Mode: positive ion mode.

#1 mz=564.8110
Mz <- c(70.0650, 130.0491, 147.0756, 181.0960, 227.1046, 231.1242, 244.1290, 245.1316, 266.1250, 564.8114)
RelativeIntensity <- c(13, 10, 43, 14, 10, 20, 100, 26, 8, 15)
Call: Low-mass fragments fit 147.0756 C5H11N2O3+, 130.0491 C5H8NO3+, 70.0650 C4H8N+. Eluted at 203 s.

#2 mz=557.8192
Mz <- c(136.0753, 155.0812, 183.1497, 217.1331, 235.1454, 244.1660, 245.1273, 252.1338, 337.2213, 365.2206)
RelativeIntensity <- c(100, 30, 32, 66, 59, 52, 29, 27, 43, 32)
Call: Unknown. Eluted at 246 s.

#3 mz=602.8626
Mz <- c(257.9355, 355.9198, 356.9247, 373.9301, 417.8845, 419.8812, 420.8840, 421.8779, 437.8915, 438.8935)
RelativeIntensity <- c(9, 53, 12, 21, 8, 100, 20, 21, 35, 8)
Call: Reads as inorganic or metal-containing ion. Confidence 0.80. Eluted at 265 s.

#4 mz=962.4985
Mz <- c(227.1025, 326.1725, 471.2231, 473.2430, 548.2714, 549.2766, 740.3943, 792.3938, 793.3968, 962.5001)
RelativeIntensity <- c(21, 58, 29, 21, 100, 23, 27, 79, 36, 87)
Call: C48H68N9O12+; most likely C48H67N9O12 as [M+H]+. No structure assigned. Class: Carboxylic acids and derivatives. Confidence 0.85. Eluted at 275 s.
Candidates for C48H67N9O12 [M+H]+, with the chance of each: 14% CC(NC(=O)C(N)C(C)C)C(=O)N1CCCC1C(=O)NC(Cc1ccccc1)C(=O)N1CCCC1C(=O)NC(CCC(=O)O)C(=O)NC(C(=O)NC(Cc1ccccc1)C(=O)NCC(=O)O)C(C)C (in silico); 86% not listed

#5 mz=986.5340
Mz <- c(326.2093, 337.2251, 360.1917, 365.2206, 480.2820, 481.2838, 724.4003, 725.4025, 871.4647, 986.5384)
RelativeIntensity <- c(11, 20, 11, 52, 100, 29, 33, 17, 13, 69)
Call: Tentatively CCC(C)C(NC(=O)C1CCCN1C(=O)CNC(=O)C1CCCN1C(=O)C(Cc1ccccc1)NC(=O)C1CCCN1C(=O)C(Cc1ccc(O)cc1)NC(=O)C(N)C(C)C)C(=O)N1CCCC1C(=O)O or a related isomer (C51H71N9O11, [M+H]+). Class: Carboxylic acids and derivatives. Confidence 0.52. Eluted at 278 s.
Candidates for C51H71N9O11 [M+H]+, with the chance of each: 52% CCC(C)C(NC(=O)C1CCCN1C(=O)CNC(=O)C1CCCN1C(=O)C(Cc1ccccc1)NC(=O)C1CCCN1C(=O)C(Cc1ccc(O)cc1)NC(=O)C(N)C(C)C)C(=O)N1CCCC1C(=O)O; 3% CC(C)CC(NC(=O)C1CCCN1C(=O)CNC(=O)C1CCCN1C(=O)C(Cc1ccccc1)NC(=O)C1CCCN1C(=O)C(Cc1ccc(O)cc1)NC(=O)C(N)C(C)C)C(=O)N1CCCC1C(=O)O (in silico); 45% not listed

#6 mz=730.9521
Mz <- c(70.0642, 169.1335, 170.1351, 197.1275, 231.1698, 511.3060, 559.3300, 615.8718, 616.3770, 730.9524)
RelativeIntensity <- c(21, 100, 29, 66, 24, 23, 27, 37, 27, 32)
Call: Low-mass fragments fit 169.1335 C9H17N2O+, 70.0642 C4H8N+. Eluted at 295 s.

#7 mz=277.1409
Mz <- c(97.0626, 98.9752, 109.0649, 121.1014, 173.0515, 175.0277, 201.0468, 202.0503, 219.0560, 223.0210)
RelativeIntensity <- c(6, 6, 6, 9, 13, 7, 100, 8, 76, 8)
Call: Low-mass fragments fit 121.1014 C9H13+, 109.0649 C7H9O+. Eluted at 332 s.

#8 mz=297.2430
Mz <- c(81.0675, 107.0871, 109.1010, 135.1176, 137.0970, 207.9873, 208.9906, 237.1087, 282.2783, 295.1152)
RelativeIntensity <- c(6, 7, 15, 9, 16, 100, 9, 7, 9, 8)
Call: Fragments: 135.1176 C10H15+, 109.1010 C8H13+. Tentative composition C18H33O3+. Much of the strong signal is not assigned to this ion. Eluted at 414 s.

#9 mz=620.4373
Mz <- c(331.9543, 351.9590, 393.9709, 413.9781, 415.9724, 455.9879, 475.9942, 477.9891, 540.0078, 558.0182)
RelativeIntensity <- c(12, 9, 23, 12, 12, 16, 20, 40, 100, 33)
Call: Tentative composition C32H62NO10+. The call may need more than this one scan. Much of the strong signal is not assigned to this ion. Eluted at 430 s.

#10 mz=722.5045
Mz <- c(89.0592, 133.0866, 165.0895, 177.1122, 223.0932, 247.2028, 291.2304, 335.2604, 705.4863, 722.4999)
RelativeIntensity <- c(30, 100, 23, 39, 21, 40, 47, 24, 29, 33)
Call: Main product ions: 291.2304 C19H31O2+, 177.1122 C8H17O4+, 133.0866 C6H13O3+. Tentative composition C37H72NO12+. Class: Phenol ethers. Confidence 0.89. Eluted at 453 s.

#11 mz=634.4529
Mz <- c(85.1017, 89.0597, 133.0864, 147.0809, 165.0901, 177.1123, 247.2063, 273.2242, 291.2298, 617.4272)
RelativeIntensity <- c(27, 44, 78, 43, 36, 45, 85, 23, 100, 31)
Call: Losses from the precursor: NH3 to 617.4272. Main product ions: 291.2298 C19H31O2+, 247.2063 C17H27O+. Tentatively Nonoxynol-9, CCCCCCCCCc1ccc(OCCOCCOCCOCCOCCOCCOCCOCCOCCO)cc1 (C33H60O10, [M+NH4]+). Class: Phenol ethers. Confidence 0.52. Eluted at 454 s.
Candidates for C33H60O10 [M+NH4]+, with the chance of each: 52% Nonoxynol-9, CCCCCCCCCc1ccc(OCCOCCOCCOCCOCCOCCOCCOCCOCCO)cc1; 7% CCC(C)CCC(CC)c1ccc(OCCOCCOCCOCCOCCOCCOCCOCCOCCO)cc1; 6% CCC(C)CC(C)(CC)c1ccc(OCCOCCOCCOCCOCCOCCOCCOCCOCCO)cc1; 5% CCCCCCC(C)(C)c1ccc(OCCOCCOCCOCCOCCOCCOCCOCCOCCO)cc1; 30% not listed

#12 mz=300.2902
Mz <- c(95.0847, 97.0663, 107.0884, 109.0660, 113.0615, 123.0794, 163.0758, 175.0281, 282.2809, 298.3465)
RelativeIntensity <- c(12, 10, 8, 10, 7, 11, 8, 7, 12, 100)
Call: The ion is C18H38NO2+. Much of the strong signal is not assigned to this ion. Eluted at 476 s.

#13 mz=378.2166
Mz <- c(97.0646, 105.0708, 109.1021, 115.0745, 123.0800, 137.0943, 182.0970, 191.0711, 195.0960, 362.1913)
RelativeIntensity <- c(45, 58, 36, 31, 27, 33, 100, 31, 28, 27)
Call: Not annotated. Eluted at 523 s.

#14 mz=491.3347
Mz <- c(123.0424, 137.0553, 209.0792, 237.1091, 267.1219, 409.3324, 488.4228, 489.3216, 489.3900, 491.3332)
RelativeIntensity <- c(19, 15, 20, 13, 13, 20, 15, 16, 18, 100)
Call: Assigned ions: 409.3324 C25H45O4+, 267.1219 C14H19O5+. Tentative composition C27H48NaO6+. Confidence 0.71. Eluted at 598 s.

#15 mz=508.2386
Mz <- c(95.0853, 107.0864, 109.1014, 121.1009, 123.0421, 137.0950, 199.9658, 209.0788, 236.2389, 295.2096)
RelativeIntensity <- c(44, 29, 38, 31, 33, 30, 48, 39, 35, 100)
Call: Low-mass fragments fit 121.1009 C9H13+, 109.1014 C8H13+, 95.0853 C7H11+. Eluted at 637 s.

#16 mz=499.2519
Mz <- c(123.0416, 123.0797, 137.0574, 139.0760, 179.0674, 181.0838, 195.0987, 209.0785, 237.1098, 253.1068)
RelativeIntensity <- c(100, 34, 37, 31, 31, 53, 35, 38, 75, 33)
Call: Low-mass fragments fit 139.0760 C8H11O2+. Eluted at 685 s.

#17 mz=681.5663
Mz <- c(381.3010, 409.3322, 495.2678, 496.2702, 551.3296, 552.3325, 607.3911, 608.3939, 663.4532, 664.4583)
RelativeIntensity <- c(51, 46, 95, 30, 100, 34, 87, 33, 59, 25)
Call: Unknown. Eluted at 692 s.

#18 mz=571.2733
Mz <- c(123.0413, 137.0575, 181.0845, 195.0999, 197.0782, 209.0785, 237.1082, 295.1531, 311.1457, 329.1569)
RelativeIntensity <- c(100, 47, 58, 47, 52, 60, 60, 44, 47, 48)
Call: Candidate ion formulas, none certain: C26H44NaO12+ 0.15. Eluted at 763 s.

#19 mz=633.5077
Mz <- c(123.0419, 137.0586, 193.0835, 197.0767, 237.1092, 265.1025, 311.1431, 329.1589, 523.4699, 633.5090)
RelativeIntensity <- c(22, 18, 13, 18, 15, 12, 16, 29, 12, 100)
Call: Tentative composition C37H70NaO6+. The call may need more than this one scan. Confidence 0.52. Eluted at 769 s.

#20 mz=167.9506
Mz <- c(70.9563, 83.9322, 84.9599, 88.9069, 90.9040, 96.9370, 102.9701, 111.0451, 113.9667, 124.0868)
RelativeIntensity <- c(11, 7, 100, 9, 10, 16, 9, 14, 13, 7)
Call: Reads as inorganic or metal-containing ion. Confidence 0.80. Eluted at 801 s.

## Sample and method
Source given for the study: food metagenome
Instrument: maXis
Study design: Untargeted metabolomics of food samples from an Amazonian community along an urbanization gradient, compared with foods from a New York setting. Foods were extracted in ethanol and profiled by LC-MS/MS; no intervention design.
Preparation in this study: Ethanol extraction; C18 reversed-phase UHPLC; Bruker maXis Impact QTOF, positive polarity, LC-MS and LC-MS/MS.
Run details: setting: Amazon food; method: C18 RP-UHPLC, maXis Impact, positive mode; extract: ethanol; material: food; food: Meat empanada
Project: UrbanizationGradient Foods
Keywords: food, amazon
Accession: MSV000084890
